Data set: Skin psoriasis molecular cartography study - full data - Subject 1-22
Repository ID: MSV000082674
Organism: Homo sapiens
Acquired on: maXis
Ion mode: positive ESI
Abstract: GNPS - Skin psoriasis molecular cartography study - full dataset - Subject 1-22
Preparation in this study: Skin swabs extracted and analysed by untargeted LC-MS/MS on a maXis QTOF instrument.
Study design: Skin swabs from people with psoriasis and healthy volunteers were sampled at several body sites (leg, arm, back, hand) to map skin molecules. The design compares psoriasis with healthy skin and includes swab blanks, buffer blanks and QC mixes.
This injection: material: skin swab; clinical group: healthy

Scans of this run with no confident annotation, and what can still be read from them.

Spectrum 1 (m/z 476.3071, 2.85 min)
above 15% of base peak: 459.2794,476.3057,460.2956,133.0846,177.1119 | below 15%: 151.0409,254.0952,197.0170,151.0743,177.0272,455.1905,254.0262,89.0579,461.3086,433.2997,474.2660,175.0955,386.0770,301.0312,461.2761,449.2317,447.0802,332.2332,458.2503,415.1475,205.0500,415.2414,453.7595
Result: Likely decaethylene glycol, OCCOCCOCCOCCOCCOCCOCCOCCOCCOCCO (C20H42O11, [M+NH4]+). A better scan would help confirm this.
Structure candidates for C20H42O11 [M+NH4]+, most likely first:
  decaethylene glycol, OCCOCCOCCOCCOCCOCCOCCOCCOCCOCCO, p=0.78
  other, p=0.22
Annotated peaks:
  133.0846: C6H13O3+ from *CCOCCOCCO
  151.0743: C9H11O2+
  175.0955: C8H15O4+
  177.1119: C8H17O4+ from *CCOCCOCCOCCO
  459.2794: C20H43O11+ (NH3 lost)
  476.3057: precursor

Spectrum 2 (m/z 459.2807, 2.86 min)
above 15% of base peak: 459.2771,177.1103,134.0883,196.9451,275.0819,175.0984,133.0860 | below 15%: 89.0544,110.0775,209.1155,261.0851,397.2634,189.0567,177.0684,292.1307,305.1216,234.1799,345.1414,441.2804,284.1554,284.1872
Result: Composition C20H43O11+; not identified further. A better scan would help confirm this. Some main peaks are unassigned, so the spectrum may be mixed.

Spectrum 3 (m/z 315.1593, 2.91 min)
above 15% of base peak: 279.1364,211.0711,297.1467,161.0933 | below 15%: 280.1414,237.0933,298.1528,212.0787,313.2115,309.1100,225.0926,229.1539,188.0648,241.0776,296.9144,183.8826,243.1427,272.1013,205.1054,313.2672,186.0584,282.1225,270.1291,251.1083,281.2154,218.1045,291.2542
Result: Likely formula C19H22O4 ([M+H]+, ion C19H23O4+).
Annotated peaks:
  279.1364: C19H19O2+ (2 H2O lost)
  297.1467: C19H21O3+ (H2O lost)

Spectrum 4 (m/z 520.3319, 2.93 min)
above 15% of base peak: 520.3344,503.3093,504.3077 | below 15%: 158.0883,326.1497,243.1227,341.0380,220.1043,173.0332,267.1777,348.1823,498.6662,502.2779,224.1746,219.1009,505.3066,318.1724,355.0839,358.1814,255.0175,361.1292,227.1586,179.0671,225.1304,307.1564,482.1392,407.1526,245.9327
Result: Composition C22H50NO12+; not identified further. A better scan would help confirm this.

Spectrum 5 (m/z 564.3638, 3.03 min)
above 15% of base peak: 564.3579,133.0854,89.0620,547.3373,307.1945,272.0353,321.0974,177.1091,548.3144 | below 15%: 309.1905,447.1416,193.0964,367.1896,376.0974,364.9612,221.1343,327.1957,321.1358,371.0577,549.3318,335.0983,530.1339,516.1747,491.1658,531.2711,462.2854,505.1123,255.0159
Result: Best ion formula, uncertain: C28H51N3NaO7+. This spectrum alone may not be enough to confirm it.

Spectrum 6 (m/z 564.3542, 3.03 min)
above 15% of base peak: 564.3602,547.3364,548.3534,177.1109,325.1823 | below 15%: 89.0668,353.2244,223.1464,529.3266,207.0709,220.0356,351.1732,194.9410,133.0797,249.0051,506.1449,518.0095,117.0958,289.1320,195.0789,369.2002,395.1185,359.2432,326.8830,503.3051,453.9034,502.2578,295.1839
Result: Best ion formula, uncertain: C24H54NO13+. A better scan would help confirm this.

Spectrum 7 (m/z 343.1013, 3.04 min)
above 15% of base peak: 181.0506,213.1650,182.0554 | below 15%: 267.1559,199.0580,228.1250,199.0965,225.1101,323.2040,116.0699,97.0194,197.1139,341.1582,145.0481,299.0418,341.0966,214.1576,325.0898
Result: Composition C15H19O9+; not identified further. A better scan would help confirm this.
Structure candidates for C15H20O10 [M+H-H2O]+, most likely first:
  COc1cc(C(=O)OCC2OC(O)C(O)C(O)C2O)cc(OC)c1O, p=0.27
  Benzoic acid + 1O, 2MeO, O-Hex, COc1cc(C(=O)OC2OC(CO)C(O)C(O)C2O)cc(OC)c1O, p=0.06
  other, p=0.67
Annotated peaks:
  181.0506: C9H9O4+
  199.0965: C10H15O4+
  299.0418: C12H11O9+ (C3H8 lost)

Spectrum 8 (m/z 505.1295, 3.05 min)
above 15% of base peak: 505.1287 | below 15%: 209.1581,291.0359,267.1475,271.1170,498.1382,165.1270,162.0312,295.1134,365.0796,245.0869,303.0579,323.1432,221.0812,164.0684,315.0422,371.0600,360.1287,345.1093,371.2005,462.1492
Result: Best ion formula, uncertain: C22H26NaO12+. A better scan would help confirm this.
Structure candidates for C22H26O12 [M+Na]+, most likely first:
  4-Hydroxy-2-methoxyphenol 1-O-(6-O-syringoyl)glucoside, COc1cc(O)ccc1OC1OC(COC(=O)c2cc(OC)c(O)c(OC)c2)C(O)C(O)C1O, p=0.19
  COc1cc(OC2OC(COC(=O)c3cc(OC)c(O)c(OC)c3)C(O)C(O)C2O)ccc1O, p=0.14
  COc1ccc(O)c(OC)c1C(=O)OCC1OC(OCc2cc(O)ccc2O)C(O)C(O)C1O, p=0.03
  other, p=0.64
Annotated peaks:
  162.0312: C9H6O3+•
  165.1270: C11H17O+
  221.0812: C12H13O4+
  245.0869: C7H17O9+
  291.0359: C10H11O10+
  295.1134: C13H20NaO6+
  303.0579: C8H15O12+
  505.1287: precursor

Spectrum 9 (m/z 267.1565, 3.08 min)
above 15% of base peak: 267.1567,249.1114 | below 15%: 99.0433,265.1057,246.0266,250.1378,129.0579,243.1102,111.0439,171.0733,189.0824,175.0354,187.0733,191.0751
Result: Composition C13H24NaO4+; not identified further. A better scan would help confirm this.

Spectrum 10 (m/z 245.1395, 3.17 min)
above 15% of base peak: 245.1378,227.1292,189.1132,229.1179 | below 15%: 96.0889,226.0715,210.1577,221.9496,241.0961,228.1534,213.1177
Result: Best ion formula, uncertain: C12H21O5+. A better scan would help confirm this.

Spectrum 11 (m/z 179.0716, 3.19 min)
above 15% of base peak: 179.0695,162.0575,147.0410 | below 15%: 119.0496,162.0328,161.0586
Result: Best ion formula, uncertain: C10H11O3+. A better scan would help confirm this.

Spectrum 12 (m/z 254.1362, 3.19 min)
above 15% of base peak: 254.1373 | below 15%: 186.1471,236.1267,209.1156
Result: Likely formula C11H21NO4 ([M+Na]+, ion C11H21NNaO4+). Likely class: Carboxylic acids and derivatives.
Structure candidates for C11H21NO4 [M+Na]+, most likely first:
  2-aminoundecanedioic acid, NC(CCCCCCCCC(=O)O)C(=O)O, p=0.37
  other, p=0.63
Annotated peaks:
  209.1156: C10H18NaO3+ (CH3NO lost)
  236.1267: C11H19NNaO3+ (H2O lost)
  254.1373: precursor

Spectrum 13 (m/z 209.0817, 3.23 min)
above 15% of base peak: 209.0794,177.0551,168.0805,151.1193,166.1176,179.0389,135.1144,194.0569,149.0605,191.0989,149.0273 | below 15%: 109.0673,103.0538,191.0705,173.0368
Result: Best ion formula, uncertain: C11H13O4+.

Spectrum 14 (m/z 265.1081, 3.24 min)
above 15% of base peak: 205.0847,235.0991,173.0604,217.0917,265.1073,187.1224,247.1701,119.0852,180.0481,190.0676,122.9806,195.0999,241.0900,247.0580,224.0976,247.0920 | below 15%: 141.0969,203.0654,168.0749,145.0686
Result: Best ion formula, uncertain: C14H17O5+. A better scan would help confirm this.

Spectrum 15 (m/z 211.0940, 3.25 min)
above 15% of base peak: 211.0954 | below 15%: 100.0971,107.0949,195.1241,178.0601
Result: Composition C9H16NaO4+; not identified further. A better scan would help confirm this.

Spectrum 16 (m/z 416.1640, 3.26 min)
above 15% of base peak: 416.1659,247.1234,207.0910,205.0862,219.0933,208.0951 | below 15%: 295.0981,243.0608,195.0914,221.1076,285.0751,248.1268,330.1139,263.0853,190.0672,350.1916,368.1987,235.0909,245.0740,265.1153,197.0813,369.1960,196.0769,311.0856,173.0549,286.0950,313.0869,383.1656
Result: Fragments with one fitting formula: 173.0549 C6H9N2O4+. No formula scored well. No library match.

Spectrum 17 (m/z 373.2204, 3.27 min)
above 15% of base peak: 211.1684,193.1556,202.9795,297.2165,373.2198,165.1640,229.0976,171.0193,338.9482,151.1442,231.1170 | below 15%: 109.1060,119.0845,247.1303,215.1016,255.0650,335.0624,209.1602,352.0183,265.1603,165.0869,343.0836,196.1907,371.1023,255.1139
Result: Likely formula C19H32O7 ([M+H]+, ion C19H33O7+). Some main peaks are unassigned, so the spectrum may be mixed.

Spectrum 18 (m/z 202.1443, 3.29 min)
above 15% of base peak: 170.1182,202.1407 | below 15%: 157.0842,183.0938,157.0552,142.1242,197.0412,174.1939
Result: Mass differences fit CH4O to 170.1182. Fragments with one fitting formula: 170.1182 C9H16NO2+. Ranked ion formulas (unconfirmed): C10H20NO3+ 0.25. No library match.

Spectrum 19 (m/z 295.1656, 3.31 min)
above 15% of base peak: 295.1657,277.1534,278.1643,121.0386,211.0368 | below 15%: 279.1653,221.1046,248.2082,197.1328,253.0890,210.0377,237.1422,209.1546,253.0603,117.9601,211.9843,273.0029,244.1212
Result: Best ion formula, uncertain: C15H23N2O4+.
Annotated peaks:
  121.0386: C6H5N2O+
  209.1546: C13H21O2+ (C2H2N2O2 lost)
  221.1046: C12H15NO3+•
  277.1534: C15H21N2O3+ (H2O lost)
  278.1643: C15H22N2O3+•
  295.1657: precursor
